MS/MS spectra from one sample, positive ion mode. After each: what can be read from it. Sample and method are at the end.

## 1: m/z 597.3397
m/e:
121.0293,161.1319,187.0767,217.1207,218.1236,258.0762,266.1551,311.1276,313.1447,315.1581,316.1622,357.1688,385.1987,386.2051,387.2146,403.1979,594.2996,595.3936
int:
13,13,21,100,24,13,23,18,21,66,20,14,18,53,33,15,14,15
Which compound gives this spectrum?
Tentative composition C33H50NaO8+. RT 9.1 min.
Fragment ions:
  m/z 121.0293 C7H5O2+
  m/z 161.1319 C12H17+
  m/z 217.1207 C12H18NaO2+
  m/z 311.1276 C19H19O4+
  m/z 313.1447 C19H21O4+
  m/z 315.1581 C17H24NaO4+
  m/z 385.1987 C21H30NaO5+
  m/z 387.2146 C21H32NaO5+

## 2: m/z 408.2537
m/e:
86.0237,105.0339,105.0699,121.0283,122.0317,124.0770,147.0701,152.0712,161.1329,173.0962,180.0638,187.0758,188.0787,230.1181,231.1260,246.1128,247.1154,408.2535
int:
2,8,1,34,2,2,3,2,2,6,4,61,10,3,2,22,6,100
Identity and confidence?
Tentative composition C26H34NO3+. A better scan would help confirm this. RT 9.1 min.
Fragment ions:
  m/z 105.0339 C7H5O+
  m/z 121.0283 C7H5O2+
  m/z 173.0962 C12H13O+
  m/z 187.0758 C12H11O2+
  m/z 230.1181 C14H16NO2+
  m/z 246.1128 C14H16NO3+
  m/z 408.2535 precursor

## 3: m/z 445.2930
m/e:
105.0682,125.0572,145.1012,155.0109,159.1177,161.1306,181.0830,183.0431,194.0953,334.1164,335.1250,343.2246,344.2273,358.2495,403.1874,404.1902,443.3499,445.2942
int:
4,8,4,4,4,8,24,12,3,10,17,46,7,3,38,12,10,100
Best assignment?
Ion C25H42NaO5+, likely [M+Na]+ of C25H42O5; structure open. RT 9.1 min.

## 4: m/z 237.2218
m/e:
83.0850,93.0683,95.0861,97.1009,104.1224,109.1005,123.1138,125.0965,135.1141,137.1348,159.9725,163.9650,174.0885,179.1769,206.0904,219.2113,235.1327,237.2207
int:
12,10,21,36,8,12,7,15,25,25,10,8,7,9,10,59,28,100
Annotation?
Ion formula C16H29O+; adduct and structure open. RT 9.1 min.

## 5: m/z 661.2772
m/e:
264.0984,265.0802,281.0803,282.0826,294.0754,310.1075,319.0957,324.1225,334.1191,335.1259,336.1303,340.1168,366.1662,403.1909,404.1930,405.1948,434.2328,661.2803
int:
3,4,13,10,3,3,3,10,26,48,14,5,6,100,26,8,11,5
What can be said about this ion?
Ion C39H42NaO8+, likely [M+Na]+ of C39H42O8; structure open. RT 9.1 min.
Fragment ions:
  m/z 281.0803 C17H13O4+
  m/z 335.1259 C19H20NaO4+
  m/z 403.1909 C26H27O4+
  m/z 661.2803 precursor

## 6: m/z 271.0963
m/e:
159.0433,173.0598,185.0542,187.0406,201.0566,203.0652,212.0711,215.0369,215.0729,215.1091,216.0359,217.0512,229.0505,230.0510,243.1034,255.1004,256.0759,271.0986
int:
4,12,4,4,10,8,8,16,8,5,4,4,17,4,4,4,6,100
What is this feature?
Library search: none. No formula scored well. RT 9.2 min.

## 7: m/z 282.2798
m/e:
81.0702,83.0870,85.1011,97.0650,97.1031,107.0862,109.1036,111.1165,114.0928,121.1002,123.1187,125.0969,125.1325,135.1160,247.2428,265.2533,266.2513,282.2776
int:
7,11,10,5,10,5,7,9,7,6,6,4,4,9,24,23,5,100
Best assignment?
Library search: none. No formula scored well. Mass differences fit NH3 to 265.2533, H2O + NH3 to 247.2428. By mass alone: 125.1325 C9H17+, 111.1165 C8H15+, 97.0650 C6H9O+, 85.1011 C6H13+, 81.0702 C6H9+. RT 9.3 min.

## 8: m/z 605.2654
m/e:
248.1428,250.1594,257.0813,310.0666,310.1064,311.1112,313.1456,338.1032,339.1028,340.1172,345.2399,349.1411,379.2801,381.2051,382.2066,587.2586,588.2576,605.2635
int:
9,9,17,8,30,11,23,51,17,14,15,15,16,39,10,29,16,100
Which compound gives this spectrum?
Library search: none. No formula scored well. RT 9.3 min.

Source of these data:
Sample origin: Citrus sinensis
Acquired on: maXis 4G
Preparation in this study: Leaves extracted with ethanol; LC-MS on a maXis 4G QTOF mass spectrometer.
Method: maXis 4G LC-MS
Material: leaf
Extract: ethanol
Dataset: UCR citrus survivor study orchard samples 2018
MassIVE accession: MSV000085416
